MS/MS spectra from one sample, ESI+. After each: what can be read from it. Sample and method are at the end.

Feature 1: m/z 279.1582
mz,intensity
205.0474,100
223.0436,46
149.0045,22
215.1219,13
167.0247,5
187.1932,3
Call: Composition C16H23O4+; not identified further. This scan alone may not settle the call. Some main peaks are unassigned, so the spectrum may be mixed. Retention 12.1 min.

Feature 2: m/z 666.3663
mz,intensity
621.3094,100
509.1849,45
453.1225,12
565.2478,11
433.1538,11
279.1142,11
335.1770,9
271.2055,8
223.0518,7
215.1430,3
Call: Precursor loses C2H7N to 621.3094. Ranked ion formulas (unconfirmed): C35H58NO7P2+ 0.44; C29H57NNaO14+ 0.08. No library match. Retention 12.2 min.

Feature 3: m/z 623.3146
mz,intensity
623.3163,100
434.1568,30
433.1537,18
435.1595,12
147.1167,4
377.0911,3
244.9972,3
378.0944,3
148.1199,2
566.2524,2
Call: Ion formula probably C33H51O7P2+. The selected precursor is its M+2 isotope peak. Retention 12.2 min.

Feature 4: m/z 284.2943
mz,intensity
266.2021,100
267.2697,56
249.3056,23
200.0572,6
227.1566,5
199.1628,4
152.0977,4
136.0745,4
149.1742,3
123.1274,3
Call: Ion formula probably C18H38NO+. Retention 12.4 min.

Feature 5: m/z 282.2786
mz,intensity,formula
282.2790,100,C18H36NO+ precursor
265.2525,25,C18H33O+ (loss of NH3)
247.2421,24,C18H31+ (loss of H2O + NH3)
97.1009,6,C7H13+
135.1169,5,C10H15+
114.0912,5,C6H12NO+
149.1325,5,C11H17+
111.1167,4,C8H15+
128.1070,4,C7H14NO+
95.0852,4,C7H11+
Call: A weak lead: FA 18:1 amide, C18H35NO, [M+H]+. (p = 0.61). Retention 12.4 min.

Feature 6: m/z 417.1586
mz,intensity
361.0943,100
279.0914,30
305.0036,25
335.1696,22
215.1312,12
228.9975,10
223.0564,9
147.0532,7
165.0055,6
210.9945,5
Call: Ion formula probably C19H31O6P2+. This scan alone may not settle the call. Retention 12.5 min.

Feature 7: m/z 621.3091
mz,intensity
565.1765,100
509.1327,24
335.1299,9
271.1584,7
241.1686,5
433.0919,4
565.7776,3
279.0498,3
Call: Composition C33H51O7P2+; not identified further. This scan alone may not settle the call. Some main peaks are unassigned, so the spectrum may be mixed. Retention 13.0 min.

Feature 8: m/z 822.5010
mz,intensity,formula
822.5021,100,C48H69N3NaO7+ precursor
586.3246,34,C33H45N3NaO5+
368.1578,25,C18H23N3NaO4+
386.1687,16,C18H25N3NaO5+
604.3354,14,
219.1743,14,C15H23O+
766.4390,7,C44H61N3NaO7+ (loss of C4H8)
164.0067,7,C4H3N3NaO3+
325.1522,6,C17H22N2NaO3+
601.3482,5,
Call: Likely formula C48H69N3O7 ([M+Na]+, ion C48H69N3NaO7+). (p = 0.89). Retention 13.5 min.
Possible structures for C48H69N3O7 [M+Na]+ (probability): 0.07 CC(C)(C)c1cc(Cn2c(=O)n(Cc3cc(C(C)(C)C)c(O)c(C(C)(C)C)c3)c(=O)n(Cc3cc(C(C)(C)C)c(O)c(C(C)(C)CO)c3)c2=O)cc(C(C)(C)C)c1O (in silico); 0.04 CC(C)(C)c1cc(Cn2c(=O)n(Cc3cc(C(C)(C)C)c(O)c(C(C)(C)C)c3)c(=O)n(C(O)c3cc(C(C)(C)C)c(O)c(C(C)(C)C)c3)c2=O)cc(C(C)(C)C)c1O (in silico); 0.04 CC(C)(C)c1cc(Cn2c(=O)n(Cc3cc(C(C)(C)C)c(O)c(C(C)(C)C)c3)c(=O)n(Cc3cc(C(C)(C)C)c(O)c(C(C)(C)C)c3O)c2=O)cc(C(C)(C)C)c1O (in silico); 0.85 not listed

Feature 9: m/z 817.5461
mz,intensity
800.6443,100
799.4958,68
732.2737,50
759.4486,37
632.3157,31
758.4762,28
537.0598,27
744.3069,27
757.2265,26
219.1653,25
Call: Ion formula probably C48H73N4O7+. This ion alone may not settle the call. Some main peaks are unassigned, so the spectrum may be mixed. Retention 13.6 min.

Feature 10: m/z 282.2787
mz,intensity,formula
282.2791,100,C18H36NO+ precursor
247.2422,35,C18H31+ (loss of H2O + NH3)
265.2526,32,C18H33O+ (loss of NH3)
97.1009,11,C7H13+
135.1169,10,C10H15+
149.1325,10,C11H17+
114.0912,9,C6H12NO+
111.1167,9,C8H15+
128.1070,8,C7H14NO+
95.0853,8,C7H11+
Call: A weak lead: FA 18:1 amide, C18H35NO, [M+H]+. (p = 0.61). Retention 13.9 min.

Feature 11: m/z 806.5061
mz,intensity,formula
806.5089,100,C48H69N3NaO6+ precursor
370.1739,32,C18H25N3NaO4+
588.3412,20,
152.0069,9,C3H3N3NaO3+
241.1567,7,C15H22NaO+
219.1746,7,C15H23O+
589.3448,4,
371.1771,4,
Call: [M+Na]+ of C48H69N3O6; a weak lead is CC(C)Cc1cc(Cn2c(=O)n(Cc3cc(CC(C)C)c(O)c(C(C)(C)C)c3)c(=O)n(Cc3cc(CC(C)C)c(O)c(C(C)(C)C)c3)c2=O)cc(C(C)(C)C)c1O or something close to it. Class: Benzene and substituted derivatives. (p = 0.51). Retention 14.2 min.
Possible structures for C48H69N3O6 [M+Na]+ (probability): 0.30 Irganox 3114, CC(C)(C)c1cc(Cn2c(=O)n(Cc3cc(C(C)(C)C)c(O)c(C(C)(C)C)c3)c(=O)n(Cc3cc(C(C)(C)C)c(O)c(C(C)(C)C)c3)c2=O)cc(C(C)(C)C)c1O; 0.03 CC(C)Cc1cc(Cn2c(=O)n(Cc3cc(CC(C)C)c(O)c(C(C)(C)C)c3)c(=O)n(Cc3cc(CC(C)C)c(O)c(C(C)(C)C)c3)c2=O)cc(C(C)(C)C)c1O; 0.67 not listed

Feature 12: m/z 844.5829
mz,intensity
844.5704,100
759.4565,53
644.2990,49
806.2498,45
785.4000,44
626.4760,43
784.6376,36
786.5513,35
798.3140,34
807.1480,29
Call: Ion formula probably C49H83NO8P+. This scan alone may not settle the call. Retention 14.2 min.

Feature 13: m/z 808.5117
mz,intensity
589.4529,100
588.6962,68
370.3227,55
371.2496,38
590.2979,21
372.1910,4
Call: Ion formula probably C48H69N3NaO6+. The selected precursor is its M+2 isotope peak. (p = 0.73). Retention 14.3 min.

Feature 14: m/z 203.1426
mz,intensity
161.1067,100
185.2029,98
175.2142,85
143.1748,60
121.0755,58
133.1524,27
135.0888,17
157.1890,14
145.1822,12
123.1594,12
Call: Low-mass fragments fit 161.1067 C10H13N2+. No confident formula. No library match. Retention 14.3 min.

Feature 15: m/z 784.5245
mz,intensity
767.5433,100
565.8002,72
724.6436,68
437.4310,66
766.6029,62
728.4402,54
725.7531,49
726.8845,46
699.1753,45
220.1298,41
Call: Ion formula probably C48H70N3O6+. This ion alone may not settle the call. Some main peaks are unassigned, so the spectrum may be mixed. Retention 14.3 min.

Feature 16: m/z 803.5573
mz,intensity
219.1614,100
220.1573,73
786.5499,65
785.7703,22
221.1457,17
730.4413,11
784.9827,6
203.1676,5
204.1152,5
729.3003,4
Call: [M+NH4]+ of C48H69N3O6; a weak lead is Irganox 3114, CC(C)(C)c1cc(Cn2c(=O)n(Cc3cc(C(C)(C)C)c(O)c(C(C)(C)C)c3)c(=O)n(Cc3cc(C(C)(C)C)c(O)c(C(C)(C)C)c3)c2=O)cc(C(C)(C)C)c1O or something close to it. The selected precursor is its M+2 isotope peak. (p = 0.53). Retention 14.4 min.

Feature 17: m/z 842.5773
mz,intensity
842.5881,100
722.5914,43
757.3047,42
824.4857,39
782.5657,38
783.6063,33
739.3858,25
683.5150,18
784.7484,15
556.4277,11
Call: Ion formula probably C50H76N5O6+. This ion alone may not settle the call. Retention 14.5 min.

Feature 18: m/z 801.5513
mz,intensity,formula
219.1215,100,
784.4827,35,
683.6613,17,
783.4103,13,
741.4171,8,
742.5134,6,C46H68N3O5+ (loss of C2H5NO)
203.1851,5,
716.4341,5,
728.3203,5,
685.4216,3,
Call: [M+NH4]+ of C48H69N3O6; a weak lead is Irganox 3114, CC(C)(C)c1cc(Cn2c(=O)n(Cc3cc(C(C)(C)C)c(O)c(C(C)(C)C)c3)c(=O)n(Cc3cc(C(C)(C)C)c(O)c(C(C)(C)C)c3)c2=O)cc(C(C)(C)C)c1O or something close to it. This scan alone may not settle the call. (p = 0.67). Retention 14.5 min.
Possible structures for C48H69N3O6 [M+NH4]+ (probability): 0.28 Irganox 3114, CC(C)(C)c1cc(Cn2c(=O)n(Cc3cc(C(C)(C)C)c(O)c(C(C)(C)C)c3)c(=O)n(Cc3cc(C(C)(C)C)c(O)c(C(C)(C)C)c3)c2=O)cc(C(C)(C)C)c1O; 0.72 not listed

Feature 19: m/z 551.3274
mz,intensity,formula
439.2029,100,C26H32O4P+
383.1406,29,C22H24O4P+
495.2656,17,C30H40O4P+ (loss of C4H8)
327.0778,3,
Call: Likely formula C34H47O4P ([M+H]+, ion C34H48O4P+). Class: Organic phosphoric acids and derivatives. (p = 0.90). Retention 15.0 min.
Possible structures for C34H47O4P [M+H]+ (probability): 0.54 bis(2,4-ditert-butylphenyl) phenyl phosphate, CC(C)(C)c1ccc(OP(=O)(Oc2ccccc2)Oc2ccc(C(C)(C)C)cc2C(C)(C)C)c(C(C)(C)C)c1; 0.46 not listed

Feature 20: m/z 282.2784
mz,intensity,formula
282.2790,100,C18H36NO+ precursor
247.2421,36,C18H31+ (loss of H2O + NH3)
265.2524,31,C18H33O+ (loss of NH3)
97.1009,12,C7H13+
135.1168,11,C10H15+
149.1324,9,C11H17+
114.0912,9,C6H12NO+
111.1166,9,C8H15+
128.1069,8,C7H14NO+
95.0852,7,C7H11+
Call: A weak lead: FA 18:1 amide, C18H35NO, [M+H]+. (p = 0.61). Retention 15.2 min.

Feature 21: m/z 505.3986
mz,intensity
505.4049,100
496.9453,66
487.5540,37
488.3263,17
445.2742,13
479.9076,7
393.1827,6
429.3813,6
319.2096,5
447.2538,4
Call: Likely siloxane background ion. This scan alone may not settle the call. (p = 0.93). Retention 15.8 min.

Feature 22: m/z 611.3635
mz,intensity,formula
499.2394,100,C32H36O3P+
500.2429,27,
555.3026,23,C36H44O3P+ (loss of C4H8)
443.1772,14,C28H28O3P+
556.3051,8,
444.1807,3,
Call: Ion formula probably C40H52O3P+. Class: Benzene and substituted derivatives. (p = 0.66). Retention 16.3 min.
Possible structures for C40H51O3P [M+H]+ (probability): 0.10 CC(C)(C)c1ccc(OP(Oc2ccc(-c3ccccc3)cc2)Oc2ccc(C(C)(C)C)cc2C(C)(C)C)c(C(C)(C)C)c1 (in silico); 0.90 not listed

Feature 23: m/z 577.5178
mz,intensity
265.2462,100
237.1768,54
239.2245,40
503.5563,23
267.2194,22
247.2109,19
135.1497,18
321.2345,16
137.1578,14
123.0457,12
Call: Ion formula probably C37H69O4+. This scan alone may not settle the call. Retention 16.6 min.

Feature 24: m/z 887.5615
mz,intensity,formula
627.5369,100,C41H71O4+
626.7180,11,
282.9793,10,
341.2449,6,C16H38O5P+
343.2393,4,C19H36O3P+
802.6291,4,
269.1570,3,
Call: Likely the lipid PI 38:4 (C47H83O13P, [M+H]+). (p = 0.77). Retention 17.0 min.

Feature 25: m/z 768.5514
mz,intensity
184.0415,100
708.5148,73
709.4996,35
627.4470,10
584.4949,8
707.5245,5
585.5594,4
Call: Ion formula probably C43H79NO8P+. This scan alone may not settle the call. Retention 17.6 min.

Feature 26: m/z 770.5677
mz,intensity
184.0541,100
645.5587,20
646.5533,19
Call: Composition C43H81NO8P+; not identified further. This scan alone may not settle the call. Some main peaks are unassigned, so the spectrum may be mixed. Retention 18.0 min.

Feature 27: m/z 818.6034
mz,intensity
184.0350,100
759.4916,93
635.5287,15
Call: Ion formula probably C48H85NO7P+. Retention 19.5 min.

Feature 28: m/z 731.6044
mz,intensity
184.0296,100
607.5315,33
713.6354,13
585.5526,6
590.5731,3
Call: Composition C41H84N2O6P+; not identified further. This scan alone may not settle the call. Retention 19.8 min.

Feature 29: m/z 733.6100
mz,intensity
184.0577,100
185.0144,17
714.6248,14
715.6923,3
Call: Ranked ion formulas (unconfirmed): C42H86O7P+ 0.12. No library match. Retention 20.1 min.

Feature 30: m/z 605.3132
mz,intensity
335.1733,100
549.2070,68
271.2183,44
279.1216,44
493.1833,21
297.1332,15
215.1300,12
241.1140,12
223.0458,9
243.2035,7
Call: Composition C33H51O6P2+; not identified further. This scan alone may not settle the call. Retention 20.2 min.

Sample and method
Organism: Homo sapiens
Method: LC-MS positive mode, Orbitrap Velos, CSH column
Material: plasma
Extract: modified Folch chloroform/methanol
Dataset: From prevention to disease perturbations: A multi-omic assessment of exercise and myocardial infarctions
